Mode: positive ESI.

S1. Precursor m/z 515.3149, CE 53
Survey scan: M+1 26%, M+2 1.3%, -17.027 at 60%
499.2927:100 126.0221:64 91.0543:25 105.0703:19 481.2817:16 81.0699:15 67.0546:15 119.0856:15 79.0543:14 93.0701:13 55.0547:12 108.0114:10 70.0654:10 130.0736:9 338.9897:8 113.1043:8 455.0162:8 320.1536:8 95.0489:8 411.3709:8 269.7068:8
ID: Tentative composition C26H47N2O6S+. This ion alone may not settle the call. RT 2.5 min.
Assigned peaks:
  320.1536 C14H26NO5S+
  126.0221 C2H8NO3S+
  119.0856 C9H11+
  108.0114 C2H6NO2S+
  105.0703 C8H9+
  95.0489 C6H7O+
  93.0701 C7H9+
  91.0543 C7H7+
  81.0699 C6H9+
  79.0543 C6H7+
  70.0654 C4H8N+
  67.0546 C5H7+
  55.0547 C4H7+

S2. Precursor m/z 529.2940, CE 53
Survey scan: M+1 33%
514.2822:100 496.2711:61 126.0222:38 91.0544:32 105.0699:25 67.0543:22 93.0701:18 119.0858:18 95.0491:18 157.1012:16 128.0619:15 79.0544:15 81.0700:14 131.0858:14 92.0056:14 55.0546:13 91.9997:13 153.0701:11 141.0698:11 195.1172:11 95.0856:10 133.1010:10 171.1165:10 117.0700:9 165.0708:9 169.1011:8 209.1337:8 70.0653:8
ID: Fragments with one fitting formula: 169.1011 C13H13+, 157.1012 C12H13+, 153.0701 C12H9+, 141.0698 C11H9+, 133.1010 C10H13+, 131.0858 C10H11+, 119.0858 C9H11+, 117.0700 C9H9+, 105.0699 C8H9+, 95.0856 C7H11+, 95.0491 C6H7O+, 93.0701 C7H9+, 91.0544 C7H7+, 81.0700 C6H9+, 79.0544 C6H7+, 70.0653 C4H8N+, 67.0543 C5H7+, 55.0546 C4H7+. RT 2.6 min.

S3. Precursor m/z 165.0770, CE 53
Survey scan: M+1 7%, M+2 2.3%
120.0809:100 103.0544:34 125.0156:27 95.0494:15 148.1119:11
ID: The ion is C7H9N4O+. A better scan would help confirm this. Much of the strong signal is not assigned to this ion. RT 2.7 min.

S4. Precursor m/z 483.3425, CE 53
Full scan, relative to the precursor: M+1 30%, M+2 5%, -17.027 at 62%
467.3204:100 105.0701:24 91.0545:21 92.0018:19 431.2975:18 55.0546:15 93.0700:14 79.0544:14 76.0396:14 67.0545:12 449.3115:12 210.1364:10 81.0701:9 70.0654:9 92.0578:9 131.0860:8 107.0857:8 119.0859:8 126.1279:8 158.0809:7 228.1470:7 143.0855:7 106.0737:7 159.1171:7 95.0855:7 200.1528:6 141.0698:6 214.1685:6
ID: Tentative composition C26H47N2O6+. RT 2.7 min.

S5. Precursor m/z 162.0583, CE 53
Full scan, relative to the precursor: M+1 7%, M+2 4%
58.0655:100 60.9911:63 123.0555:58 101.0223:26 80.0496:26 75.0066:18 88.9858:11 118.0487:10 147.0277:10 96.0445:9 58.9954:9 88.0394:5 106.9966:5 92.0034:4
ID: Tentative composition C6H12NO2S+. Much of the strong signal is not assigned to this ion. RT 2.8 min.

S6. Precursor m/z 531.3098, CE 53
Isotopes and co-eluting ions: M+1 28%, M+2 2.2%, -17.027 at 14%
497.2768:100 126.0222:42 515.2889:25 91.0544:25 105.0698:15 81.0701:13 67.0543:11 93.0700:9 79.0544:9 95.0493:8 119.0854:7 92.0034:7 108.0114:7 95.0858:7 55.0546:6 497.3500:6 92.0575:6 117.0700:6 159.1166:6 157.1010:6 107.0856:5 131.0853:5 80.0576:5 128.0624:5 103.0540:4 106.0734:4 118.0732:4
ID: Tentative composition C26H47N2O7S+. This ion alone may not settle the call. RT 2.9 min.

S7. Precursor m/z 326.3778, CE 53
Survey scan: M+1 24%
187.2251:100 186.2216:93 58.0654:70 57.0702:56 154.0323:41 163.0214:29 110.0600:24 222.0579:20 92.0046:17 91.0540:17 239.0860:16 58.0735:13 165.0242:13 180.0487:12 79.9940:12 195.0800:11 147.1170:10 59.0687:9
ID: The ion is C22H48N+. Much of the strong signal is not assigned to this ion. RT 3.0 min.

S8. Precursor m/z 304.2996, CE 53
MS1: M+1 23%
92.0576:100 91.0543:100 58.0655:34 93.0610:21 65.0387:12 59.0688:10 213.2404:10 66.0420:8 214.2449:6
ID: The ion is C21H38N+. RT 3.1 min.
Assigned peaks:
  91.0543 C7H7+
  65.0387 C5H5+
  58.0655 C3H8N+

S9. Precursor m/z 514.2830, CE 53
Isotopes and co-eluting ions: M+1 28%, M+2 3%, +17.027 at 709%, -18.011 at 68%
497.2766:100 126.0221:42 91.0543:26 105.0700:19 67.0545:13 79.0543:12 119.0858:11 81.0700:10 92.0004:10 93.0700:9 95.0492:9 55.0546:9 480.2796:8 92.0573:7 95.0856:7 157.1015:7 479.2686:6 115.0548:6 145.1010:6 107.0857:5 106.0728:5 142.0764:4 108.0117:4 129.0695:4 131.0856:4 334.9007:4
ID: Tentative composition C26H44NO7S+. A better scan would help confirm this. RT 3.2 min.
Assigned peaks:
  157.1015 C12H13+
  145.1010 C11H13+
  131.0856 C10H11+
  129.0695 C10H9+
  126.0221 C2H8NO3S+
  119.0858 C9H11+
  115.0548 C9H7+
  108.0117 C2H6NO2S+
  107.0857 C8H11+
  105.0700 C8H9+
  95.0856 C7H11+
  95.0492 C6H7O+
  93.0700 C7H9+
  91.0543 C7H7+
  81.0700 C6H9+
  79.0543 C6H7+
  67.0545 C5H7+
  55.0546 C4H7+

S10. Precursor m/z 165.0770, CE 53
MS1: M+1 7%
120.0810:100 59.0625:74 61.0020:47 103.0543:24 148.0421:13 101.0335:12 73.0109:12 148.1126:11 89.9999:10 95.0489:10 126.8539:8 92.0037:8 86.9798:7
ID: The ion is C7H9N4O+. A better scan would help confirm this. Much of the strong signal is not assigned to this ion. RT 3.2 min.

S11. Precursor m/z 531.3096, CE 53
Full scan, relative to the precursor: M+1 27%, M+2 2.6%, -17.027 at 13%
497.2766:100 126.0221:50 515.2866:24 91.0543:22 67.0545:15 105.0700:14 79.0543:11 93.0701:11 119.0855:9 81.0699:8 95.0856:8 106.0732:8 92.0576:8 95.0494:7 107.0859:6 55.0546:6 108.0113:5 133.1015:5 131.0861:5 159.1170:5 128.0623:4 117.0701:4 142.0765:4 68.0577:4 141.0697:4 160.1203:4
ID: Tentative composition C26H47N2O7S+. This ion alone may not settle the call. RT 3.3 min.

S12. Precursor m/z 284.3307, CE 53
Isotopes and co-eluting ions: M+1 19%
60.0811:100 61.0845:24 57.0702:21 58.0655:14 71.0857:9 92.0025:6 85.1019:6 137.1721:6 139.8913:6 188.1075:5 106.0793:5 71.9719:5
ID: [M]+ of C19H42N; probably cetrimonium, CCCCCCCCCCCCCCCC[N+](C)(C)C or a near isomer. RT 3.3 min.
Candidates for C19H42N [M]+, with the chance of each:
  76% cetrimonium, CCCCCCCCCCCCCCCC[N+](C)(C)C
  24% other
Assigned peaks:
  85.1019 C6H13+
  71.0857 C5H11+
  60.0811 C3H10N+
  58.0655 C3H8N+
  57.0702 C4H9+

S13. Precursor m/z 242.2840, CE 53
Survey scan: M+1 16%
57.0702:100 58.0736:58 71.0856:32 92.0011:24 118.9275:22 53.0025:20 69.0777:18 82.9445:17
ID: The ion is C16H36N+. A better scan would help confirm this. Much of the strong signal is not assigned to this ion. RT 3.5 min.

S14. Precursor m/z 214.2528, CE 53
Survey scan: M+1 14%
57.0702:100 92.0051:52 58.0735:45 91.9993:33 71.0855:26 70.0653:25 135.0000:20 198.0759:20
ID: Ion C14H32N+, likely [M+NH4]+ of C14H28; structure open. Much of the strong signal is not assigned to this ion. RT 3.6 min.

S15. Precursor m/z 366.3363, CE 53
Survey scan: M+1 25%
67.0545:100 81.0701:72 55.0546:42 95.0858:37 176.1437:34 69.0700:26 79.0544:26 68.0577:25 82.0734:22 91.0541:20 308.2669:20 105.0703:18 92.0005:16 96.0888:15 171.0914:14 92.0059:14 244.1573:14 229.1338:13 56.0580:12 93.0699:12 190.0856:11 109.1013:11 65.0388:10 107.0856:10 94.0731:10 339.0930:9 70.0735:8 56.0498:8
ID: Tentative composition C23H44NO2+. RT 3.6 min.
Assigned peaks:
  176.1437 C12H18N+
  109.1013 C8H13+
  107.0856 C8H11+
  105.0703 C8H9+
  95.0858 C7H11+
  93.0699 C7H9+
  91.0541 C7H7+
  81.0701 C6H9+
  79.0544 C6H7+
  69.0700 C5H9+
  67.0545 C5H7+
  65.0388 C5H5+
  56.0498 C3H6N+
  55.0546 C4H7+

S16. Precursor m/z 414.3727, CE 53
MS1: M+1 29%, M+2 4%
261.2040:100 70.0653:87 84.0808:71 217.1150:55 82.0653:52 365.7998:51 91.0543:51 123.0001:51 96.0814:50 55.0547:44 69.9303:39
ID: Tentative composition C28H48NO+. A better scan would help confirm this. RT 3.8 min.
Assigned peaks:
  96.0814 C6H10N+
  91.0543 C7H7+
  84.0808 C5H10N+
  82.0653 C5H8N+
  70.0653 C4H8N+
  55.0547 C4H7+

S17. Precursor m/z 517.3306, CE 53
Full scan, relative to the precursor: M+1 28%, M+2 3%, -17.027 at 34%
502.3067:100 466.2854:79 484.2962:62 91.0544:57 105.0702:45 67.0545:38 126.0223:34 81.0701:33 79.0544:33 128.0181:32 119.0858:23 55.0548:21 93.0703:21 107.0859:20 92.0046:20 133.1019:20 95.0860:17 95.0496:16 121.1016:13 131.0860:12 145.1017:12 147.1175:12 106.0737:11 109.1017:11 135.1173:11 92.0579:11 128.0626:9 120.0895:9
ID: Ion C26H49N2O6S+, likely [M+NH4]+ of C26H45NO6S; structure open. RT 3.8 min.
Candidates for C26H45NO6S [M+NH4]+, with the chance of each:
  11% Taurodeoxycholic acid, CC(CCC(=O)NCCS(=O)(=O)O)C1CCC2C3CCC4CC(O)CCC4(C)C3CC(O)C12C
  89% other
Assigned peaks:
  502.3067 C25H46N2O6S+•
  484.2962 C25H44N2O5S+•
  466.2854 C25H42N2O4S+•
  147.1175 C11H15+
  145.1017 C11H13+
  135.1173 C10H15+
  133.1019 C10H13+
  131.0860 C10H11+
  126.0223 C2H8NO3S+
  121.1016 C9H13+
  119.0858 C9H11+
  109.1017 C8H13+
  107.0859 C8H11+
  105.0702 C8H9+
  95.0860 C7H11+
  95.0496 C6H7O+
  93.0703 C7H9+
  91.0544 C7H7+
  81.0701 C6H9+
  79.0544 C6H7+
  67.0545 C5H7+
  55.0548 C4H7+

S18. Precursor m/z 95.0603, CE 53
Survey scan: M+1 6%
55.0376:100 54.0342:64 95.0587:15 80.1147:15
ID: Tentative composition C5H7N2+. Much of the strong signal is not assigned to this ion. RT 3.9 min.

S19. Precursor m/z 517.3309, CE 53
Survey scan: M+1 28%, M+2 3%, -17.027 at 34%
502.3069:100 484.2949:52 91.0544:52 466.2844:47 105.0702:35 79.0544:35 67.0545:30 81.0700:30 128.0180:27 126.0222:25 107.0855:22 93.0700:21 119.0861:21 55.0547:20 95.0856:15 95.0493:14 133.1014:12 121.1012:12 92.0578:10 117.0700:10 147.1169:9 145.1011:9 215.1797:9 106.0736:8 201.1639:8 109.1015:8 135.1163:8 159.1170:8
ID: Ion C26H49N2O6S+, likely [M+NH4]+ of C26H45NO6S; structure open. RT 4.0 min.
Candidates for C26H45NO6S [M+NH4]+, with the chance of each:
  11% Taurodeoxycholic acid, CC(CCC(=O)NCCS(=O)(=O)O)C1CCC2C3CCC4CC(O)CCC4(C)C3CC(O)C12C
  89% other
Assigned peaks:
  502.3069 C25H46N2O6S+•
  215.1797 C16H23+
  201.1639 C15H21+
  159.1170 C12H15+
  147.1169 C11H15+
  145.1011 C11H13+
  135.1163 C10H15+
  133.1014 C10H13+
  126.0222 C2H8NO3S+
  121.1012 C9H13+
  119.0861 C9H11+
  117.0700 C9H9+
  109.1015 C8H13+
  107.0855 C8H11+
  105.0702 C8H9+
  95.0856 C7H11+
  95.0493 C6H7O+
  93.0700 C7H9+
  91.0544 C7H7+
  81.0700 C6H9+
  79.0544 C6H7+
  67.0545 C5H7+
  55.0547 C4H7+

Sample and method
Species: Mus musculus
Instrument: Thermo Q Exactive Orbitrap
Run details: material: duodenum intestinal content; time: 4 h after injection; treatment: vehicle (saline); sample source: Intestinal content; chromatography: HILIC; Merck SeQuant ZIC-HILIC (150 x 2.1 mm, 5 µm); treatment group: Vehicle
Data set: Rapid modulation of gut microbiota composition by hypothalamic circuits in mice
